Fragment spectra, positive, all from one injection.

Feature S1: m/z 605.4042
207.061	5	C9H12NaO4+
225.074	8
269.102	4
381.151	5	C17H26NaO8+
493.279	7	C25H42NaO8+ (loss of C8H16)
494.277	5
602.530	3
603.401	4
603.457	6
605.403	100	C33H58NaO8+ precursor
Result: C33H58NaO8+; most likely C33H58O8 as [M+Na]+. No structure assigned. This scan alone may not settle the call. Retention time: 12.0 min.

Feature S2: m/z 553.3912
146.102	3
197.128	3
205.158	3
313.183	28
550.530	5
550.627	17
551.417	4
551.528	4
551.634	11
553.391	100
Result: Ion formula probably C30H58NaO5S+. This scan alone may not settle the call. Retention time: 12.7 min.

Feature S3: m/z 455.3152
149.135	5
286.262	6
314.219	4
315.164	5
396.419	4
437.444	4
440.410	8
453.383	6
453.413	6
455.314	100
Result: Ion formula probably C27H44NaO4+. Another ion of the same compound would help confirm this. Retention time: 12.1 min.

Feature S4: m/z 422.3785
134.098	16	C9H12N+
135.099	3
148.107	3
336.266	20	C24H34N+ (loss of C6H14)
337.273	9
375.193	5
422.379	100	C30H48N+ precursor
Result: C30H48N+; most likely C30H47N as [M+H]+. No structure assigned. Retention time: 13.1 min.

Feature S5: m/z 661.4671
151.075	5	C9H11O2+
179.072	5	C10H11O3+
225.077	14	C11H13O5+
226.081	5
377.191	5	C19H30NaO6+
437.216	11	C21H34NaO8+
489.315	5	C27H46NaO6+ (loss of C10H20O2)
549.338	21	C29H50NaO8+ (loss of C8H16)
550.346	7
661.466	100	C37H66NaO8+ precursor
Result: Ion formula probably C37H66NaO8+. Retention time: 13.0 min.

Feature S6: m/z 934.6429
219.176	29	C15H23O+
415.174	95
416.181	28
471.236	75
472.241	26
527.299	59	C31H43O7+
528.300	47	C30H42NO7+
732.427	21
805.487	18	C48H69O10+ (loss of C8H19N)
934.642	100	C56H88NO10+ precursor
Result: Ion formula probably C56H88NO10+. Another ion of the same compound would help confirm this. Retention time: 11.9 min.

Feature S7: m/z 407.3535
121.101	7	C9H13+
123.078	11
124.088	6
141.052	10
151.075	100	C9H11O2+
152.079	13
349.172	5
375.327	10	C25H43O2+ (loss of CH4O)
376.324	14
407.349	22	C26H47O3+ precursor
Result: Ion formula probably C26H47O3+. Retention time: 12.1 min.
Candidates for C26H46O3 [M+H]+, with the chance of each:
- 18-(2,5-dimethoxyphenyl)octadecan-1-ol, COc1ccc(OC)c(CCCCCCCCCCCCCCCCCCO)c1 0.34
- not listed 0.66

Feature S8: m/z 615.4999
145.101	14	C11H13+
175.147	18	C13H19+
187.146	15
285.219	22	C20H29O+
286.230	14
313.273	78	C19H37O3+
314.277	33
359.256	19	C23H35O3+
613.433	17
615.498	100	C39H67O5+ precursor
Result: Ion formula probably C39H67O5+. Retention time: 12.1 min.

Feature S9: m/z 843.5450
503.244	70	C32H31N4O2+
504.248	24
505.253	10
521.256	23	C32H33N4O3+
522.255	12
565.247	100	C33H33N4O5+
566.246	32
567.249	11
783.582	11
843.544	96	C53H71N4O5+ precursor
Result: C53H71N4O5+; most likely C53H70N4O5 as [M+H]+. No structure assigned. Class: Tetrapyrroles and derivatives. This scan alone may not settle the call. Retention time: 13.1 min.
Candidates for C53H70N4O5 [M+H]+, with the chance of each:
- Aristophyll-C, C=Cc1c(C)c2cc3nc(c4c5[nH]c(cc6nc(cc1[nH]2)C(C)=C6CC)c(C)c5C(=O)OC4=O)C(CCC(=O)OCC=C(C)CCCC(C)CCCC(C)CCCC(C)C)C3C 0.28
- C=CC1=C(C)c2cc3[nH]c(c4c5[nH]c(cc6nc(cc1n2)C(C)=C6CC)c(C)c5C(=O)OC4=O)C(CCC(=O)OCC(C)=CCCC(C)CCCC(C)CCCC(C)CC)C3C 0.04
- not listed 0.68

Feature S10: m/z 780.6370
236.147	64	C10H22NO5+
282.146	45
300.163	45
318.169	63	C18H24NO4+
346.167	83	C19H24NO5+
420.237	68
726.488	46
762.622	68	C46H84NO7+ (loss of H2O)
778.629	57
780.629	100	C46H86NO8+ precursor
Result: Tentatively the lipid HexCer 40:2;O3 (C46H87NO9, [M+H-H2O]+). Retention time: 12.1 min.

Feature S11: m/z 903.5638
520.245	15
591.259	14	C35H35N4O5+
592.260	15
593.269	13
609.274	13	C35H37N4O6+
623.290	16	C36H39N4O6+
885.556	19	C55H73N4O6+ (loss of H2O)
886.558	10
901.571	13
903.562	100	C55H75N4O7+ precursor
Result: C55H75N4O7+; most likely C55H74N4O7 as [M+H]+. No structure assigned. This scan alone may not settle the call. Retention time: 13.3 min.
Candidates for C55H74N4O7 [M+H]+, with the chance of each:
- C=Cc1c(C)c2cc3nc(c4c5nc(cc6[nH]c(cc1[nH]2)c(C)c6CC)C(C)=C5C(=O)OC4(O)C(=O)OC)C(CCC(=O)OCC=C(C)CCCC(C)CCCC(C)CCCC(C)C)C3C 0.38
- not listed 0.62

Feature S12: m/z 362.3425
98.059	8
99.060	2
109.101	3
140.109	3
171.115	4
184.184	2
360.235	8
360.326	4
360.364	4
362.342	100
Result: Ion formula probably C22H45NNaO+. Another ion of the same compound would help confirm this. Retention time: 12.0 min.

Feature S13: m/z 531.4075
105.001	41	C3H5O2S+
111.115	10	C8H15+
133.100	9	C10H13+
185.189	9	C12H25O+
273.187	20
291.199	17	C15H31O3S+
345.209	24	C18H33O4S+ (loss of C12H26O)
529.371	13
529.510	10
531.404	100	C30H59O5S+ precursor
Result: Tentatively CCCCCCCCCCCCOC(=O)CCSCCC(=O)OCCCCCCC(O)CCCCC or a related isomer (C30H58O5S, [M+H]+). Retention time: 12.7 min.
Candidates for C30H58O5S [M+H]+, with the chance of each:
- Didodecyl 3,3'-sulphinylbispropionate, CCCCCCCCCCCCOC(=O)CC[S+]([O-])CCC(=O)OCCCCCCCCCCCC 0.30
- CCCCCCCCCCCCOC(=O)CCSCCC(=O)OCCCCCCC(O)CCCCC 0.29
- CCCCCCCCCCCCOC(=O)CCSCC(O)C(=O)OCCCCCCCCCCCC 0.03
- not listed 0.38

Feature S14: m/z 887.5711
548.257	19	C34H34N3O4+
549.248	30	C33H33N4O4+
591.263	25	C35H35N4O5+
593.273	21	C35H37N4O5+
606.293	18	C37H40N3O5+
608.269	29	C36H38N3O6+
609.271	100	C35H37N4O6+
610.273	39
885.585	66
887.568	100	C55H75N4O6+ precursor
Result: Ion formula probably C55H75N4O6+. Retention time: 12.3 min.
Candidates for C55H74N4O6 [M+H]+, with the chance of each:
- Bacteriochlorophyll B, CC=C1c2cc3[nH]c4c(c3C)C(=O)C(C(=O)OC)c4c3nc(cc4[nH]c(cc(n2)C1C)c(C(C)=O)c4C)C(C)C3CCC(=O)OCC=C(C)CCCC(C)CCCC(C)CCCC(C)C 0.19
- C=Cc1c2[nH]c(c1C)C=C1NC(=C3c4[nH]c(c(C)c4C(=O)C3C(=O)OC)C=c3[nH]c(c(C=O)c3CC)=C2)C(CCC(=O)OCC=C(C)CCCC(C)CCCC(C)CCCC(C)C)C1C 0.04
- C=Cc1c(=CO)c2cc3nc(c4c5nc(cc6[nH]c(cc1[nH]2)c(C)c6CC)=C(C)C5=C(O)C4C(=O)OC)C(CCC(=O)OCC=C(C)CCCC(C)CCCC(C)CCCC(C)C)C3C 0.04
- not listed 0.73

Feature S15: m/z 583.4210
151.077	33	C9H11O2+
161.056	19
179.071	35	C10H11O3+
197.081	50	C10H13O4+
207.067	29	C11H11O4+
225.075	100	C11H13O5+
281.140	22	C15H21O5+
282.140	21
411.272	30	C23H39O6+ (loss of C10H20O2)
583.426	20	C33H59O8+ precursor
Result: C33H59O8+; most likely C33H58O8 as [M+H]+. No structure assigned. Another ion of the same compound would help confirm this. Retention time: 12.0 min.

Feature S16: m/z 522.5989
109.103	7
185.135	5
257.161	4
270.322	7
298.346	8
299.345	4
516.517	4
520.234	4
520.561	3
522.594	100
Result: Ion formula probably C36H76N+. Retention time: 13.6 min.

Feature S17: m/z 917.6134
415.175	92	C23H27O7+
471.237	81
472.239	28
527.299	93	C31H43O7+
528.302	30
693.363	38	C40H53O10+
694.367	24
749.425	100	C44H61O10+ (loss of C12H24)
750.429	49
805.489	25	C48H69O10+ (loss of C8H16)
Result: [M+H]+ of C56H84O10; best candidate, uncertain: CC(C)(C)c1cc(CCC(=O)OCC(CO)(COC(=O)CCc2cc(C(C)(C)C)c(O)c(C(C)(C)C)c2)COC(=O)CCc2cc(C(C)(C)C)c(O)c(C(C)(C)C)c2)cc(C(C)(C)C)c1O. Retention time: 11.9 min.
Candidates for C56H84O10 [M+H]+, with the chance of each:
- CC(C)(C)c1cc(CCC(=O)OCC(CO)(COC(=O)CCc2cc(C(C)(C)C)c(O)c(C(C)(C)C)c2)COC(=O)CCc2cc(C(C)(C)C)c(O)c(C(C)(C)C)c2)cc(C(C)(C)C)c1O 0.57
- not listed 0.43

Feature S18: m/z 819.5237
259.098	15	C15H15O4+
277.106	16
305.103	24
323.115	25	C16H19O7+
539.273	15
759.503	16	C42H72NaO10+ (loss of C2H4O2)
760.506	12
816.557	34
817.568	27
819.522	100	C44H76NaO12+ precursor
Result: C44H76NaO12+; most likely C44H76O12 as [M+Na]+. No structure assigned. This scan alone may not settle the call. Retention time: 12.6 min.

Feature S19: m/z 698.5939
236.149	46	C10H22NO5+
442.353	10	C25H48NO5+
446.347	6	C24H48NO6+
456.366	9	C26H50NO5+
460.364	31	C25H50NO6+
474.379	48	C26H52NO6+
475.381	17
694.612	7
695.612	6
698.592	100	C41H80NO7+ precursor
Result: C41H80NO7+; most likely C41H79NO7 as [M+H]+. No structure assigned. Class: Glycerolipids. This scan alone may not settle the call. Retention time: 12.4 min.

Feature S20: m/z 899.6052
146.115	6
219.173	100	C15H23O+
220.179	13
607.258	12
609.235	6
623.279	8
625.264	12
681.439	8	C41H61O8+
897.585	7
899.601	90	C56H83O9+ precursor
Result: Ion formula probably C56H83O9+. Another ion of the same compound would help confirm this. Retention time: 11.9 min.

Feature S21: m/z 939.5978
219.175	2
415.175	3
416.175	2
472.238	4
528.305	3
529.310	2
807.486	2	C49H68NaO8+ (loss of C7H16O2)
935.661	5
936.656	5
939.595	100	C56H84NaO10+ precursor
Result: Ion formula probably C56H84NaO10+. This scan alone may not settle the call. Retention time: 11.9 min.

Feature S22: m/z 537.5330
253.259	8
254.247	30	C16H32NO+
255.253	9
271.272	11	C16H35N2O+
281.295	13	C18H37N2+
282.280	74	C18H36NO+
283.282	17
299.308	13	C18H39N2O+
310.308	29	C20H40NO+
537.530	100	C34H69N2O2+ precursor
Result: Tentatively N-[2-(hexadecanoylamino)ethyl]hexadecanamide, CCCCCCCCCCCCCCCC(=O)NCCNC(=O)CCCCCCCCCCCCCCC or a related isomer (C34H68N2O2, [M+H]+). Class: Fatty Acyls. Retention time: 12.8 min.
Candidates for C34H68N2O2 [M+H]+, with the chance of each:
- N-[2-(hexadecanoylamino)ethyl]hexadecanamide, CCCCCCCCCCCCCCCC(=O)NCCNC(=O)CCCCCCCCCCCCCCC 0.53
- CCCCCCCCCCCCCCCCCC(=O)NCCNC(=O)CCCCCCCCCCCCC (in silico) 0.04
- not listed 0.43

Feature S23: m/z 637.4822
105.065	9
203.145	9	C14H19O+
217.163	9
267.209	9
333.239	11
335.257	20
336.259	9
634.474	18
635.476	12
637.480	100	C39H66NaO5+ precursor
Result: Ion formula probably C39H66NaO5+. Another ion of the same compound would help confirm this. Retention time: 12.0 min.

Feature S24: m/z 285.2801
97.103	3
117.089	3
145.119	3
181.158	4
237.222	3
257.248	100	C16H33O2+ (loss of C2H4)
258.250	22
259.256	3
275.258	20
285.280	25	C18H37O2+ precursor
Result: [M+H]+ of C18H36O2; probably ethyl hexadecanoate, CCCCCCCCCCCCCCCC(=O)OCC or a near isomer. Class: Fatty Acyls. Retention time: 12.0 min.
Candidates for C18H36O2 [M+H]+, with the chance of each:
- ethyl hexadecanoate, CCCCCCCCCCCCCCCC(=O)OCC 0.72
- not listed 0.28

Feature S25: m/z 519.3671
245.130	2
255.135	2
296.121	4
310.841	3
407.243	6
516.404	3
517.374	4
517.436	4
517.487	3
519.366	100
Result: Ion formula probably C29H52NaO6+. This scan alone may not settle the call. Retention time: 12.2 min.

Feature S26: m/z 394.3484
134.096	10	C9H12N+
135.100	1
322.253	2	C23H32N+ (*C(C)(C)c1ccc(Nc2ccc(C(C)(C)CC(C)(C)C)cc2)cc1)
323.260	3
324.263	1
394.348	100	C28H44N+ precursor
Result: Likely DODPA, CC(C)(C)CC(C)(C)c1ccc(Nc2ccc(C(C)(C)CC(C)(C)C)cc2)cc1 (C28H43N, [M+H]+). Class: Benzene and substituted derivatives. Retention time: 12.4 min.
Candidates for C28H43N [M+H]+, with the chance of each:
- DODPA, CC(C)(C)CC(C)(C)c1ccc(Nc2ccc(C(C)(C)CC(C)(C)C)cc2)cc1 0.71
- CCCCCC(C)(C)c1ccc(Nc2ccc(C(C)(C)CCCCC)cc2)cc1 0.12
- CCC(C)(C)C(C)(C)c1ccc(Nc2ccc(C(C)(C)C(C)(C)CC)cc2)cc1 0.04
- not listed 0.13

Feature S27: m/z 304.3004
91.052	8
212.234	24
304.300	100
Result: Ion formula probably C21H38N+. This scan alone may not settle the call. Retention time: 12.2 min.

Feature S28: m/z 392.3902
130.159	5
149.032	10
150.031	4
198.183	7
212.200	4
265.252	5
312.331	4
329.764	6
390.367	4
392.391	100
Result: Ion formula probably C26H50NO+. This scan alone may not settle the call. Retention time: 12.2 min.

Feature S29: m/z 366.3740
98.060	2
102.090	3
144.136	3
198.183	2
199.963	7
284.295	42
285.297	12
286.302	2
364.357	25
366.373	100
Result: C24H48NO+; most likely C24H47NO as [M+H]+. No structure assigned. Retention time: 12.0 min.

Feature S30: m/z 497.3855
109.065	37	C7H9O+
125.062	13
137.059	9	C8H9O2+
153.055	23	C8H9O3+
181.050	100	C9H9O4+
182.053	13
199.061	60	C9H11O5+
200.064	9
255.124	69	C13H19O5+
256.123	13
Result: C29H53O6+; most likely C29H52O6 as [M+H]+. No structure assigned. This scan alone may not settle the call. Retention time: 12.2 min.

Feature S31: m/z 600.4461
133.066	18	C9H9O+
161.060	25	C10H9O2+
179.071	32	C10H11O3+
189.053	28	C11H9O3+
207.064	59	C11H11O4+
225.076	100	C11H13O5+
299.149	31	C15H23O6+
411.273	54	C23H39O6+ (loss of C10H23NO2)
433.255	17
545.377	17
Result: C33H62NO8+; most likely C33H58O8 as [M+NH4]+. No structure assigned. Another ion of the same compound would help confirm this. Retention time: 12.0 min.

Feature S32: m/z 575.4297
181.052	3	C9H9O4+
259.121	2
287.145	2
351.179	4	C17H28NaO6+
463.307	12	C25H44NaO6+ (loss of C8H16)
464.308	3
572.535	3
573.407	3
573.495	4
575.429	100	C33H60NaO6+ precursor
Result: Ion formula probably C33H60NaO6+. This scan alone may not settle the call. Retention time: 13.3 min.
Candidates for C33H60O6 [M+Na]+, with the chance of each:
- tris(2-ethylhexyl) cyclohexane-1,2,4-tricarboxylate, CCCCC(CC)COC(=O)C1CCC(C(=O)OCC(CC)CCCC)C(C(=O)OCC(CC)CCCC)C1 0.19
- tris(2-ethylhexyl) cyclohexane-1,3,5-tricarboxylate, CCCCC(CC)COC(=O)C1CC(C(=O)OCC(CC)CCCC)CC(C(=O)OCC(CC)CCCC)C1 0.06
- not listed 0.75

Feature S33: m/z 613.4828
135.116	32	C10H15+
137.131	24	C10H17+
147.115	27	C11H15+
285.222	38	C20H29O+
311.257	100	C19H35O3+
312.263	23
390.190	24
502.313	23
611.435	26
613.484	79	C39H65O5+ precursor
Result: C39H65O5+; most likely C39H64O5 as [M+H]+. No structure assigned. Retention time: 12.2 min.

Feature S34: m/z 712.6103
236.149	33	C10H22NO5+
472.361	11	C26H50NO6+
473.366	11
474.379	53	C26H52NO6+
475.381	22
708.575	12
709.582	18
710.593	17
710.648	12
712.610	100	C42H82NO7+ precursor
Result: C42H82NO7+; most likely C42H81NO7 as [M+H]+. No structure assigned. Class: Glycerolipids. Retention time: 13.3 min.

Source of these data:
Sample origin: Cyanobacteria
Mass spectrometer: maXis
Preparation in this study: Crude extracts of field-collected cyanobacteria analysed by LC-MS/MS on a Bruker maXis instrument.
Method: maXis LC-MS/MS
Material: field-collected marine cyanobacteria crude extract
Dataset: Marine Cyanobacteria of Panamanian and Red Sea Origin
